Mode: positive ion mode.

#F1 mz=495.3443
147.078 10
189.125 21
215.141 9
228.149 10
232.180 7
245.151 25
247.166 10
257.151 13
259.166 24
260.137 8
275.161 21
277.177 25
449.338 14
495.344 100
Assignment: Tentative composition C30H48NaO4+. Confidence 0.68. Collision energy 27.5.
Fragment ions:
147.078 C8H12NaO+
189.125 C11H18NaO+
215.141 C13H20NaO+
228.149 C14H21NaO+•
245.151 C14H22NaO2+
257.151 C15H22NaO2+
277.177 C15H26NaO3+
449.338 C29H46NaO2+ loss of CH2O2
495.344 C30H48NaO4+ precursor

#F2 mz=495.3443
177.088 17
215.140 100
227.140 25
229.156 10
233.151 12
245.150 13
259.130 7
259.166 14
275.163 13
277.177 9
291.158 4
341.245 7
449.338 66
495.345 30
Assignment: Tentative composition C30H48NaO4+. Confidence 0.60. Collision energy 27.5.
Possible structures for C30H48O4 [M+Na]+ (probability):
0.13 Gratiogenin, CC(C)(O)C1CCC(C)(C2CCC3(C)C4CC=C5C(CCC(O)C5(C)C)C4(C)C(=O)CC23C)O1
0.87 none of these
Fragment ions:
177.088 C9H14NaO2+
215.140 C13H20NaO+
227.140 C14H20NaO+
229.156 C14H22NaO+
233.151 C13H22NaO2+
259.130 C14H20NaO3+
259.166 C15H24NaO2+
275.163 C15H24NaO3+
277.177 C15H26NaO3+
341.245 C21H34NaO2+
495.345 C30H48NaO4+ precursor

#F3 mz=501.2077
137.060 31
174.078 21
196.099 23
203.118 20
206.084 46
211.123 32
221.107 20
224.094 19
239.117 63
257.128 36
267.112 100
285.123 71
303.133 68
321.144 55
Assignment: Likely calcium adduct ion: CaC16H37N4O11+. Confidence 0.52. Collision energy 27.5.

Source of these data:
Study organism: Illicium henryi
Acquired on: Q Exactive
Data set: Reference metabolome of Illicium henryi, several tissues, redundant spectra removed
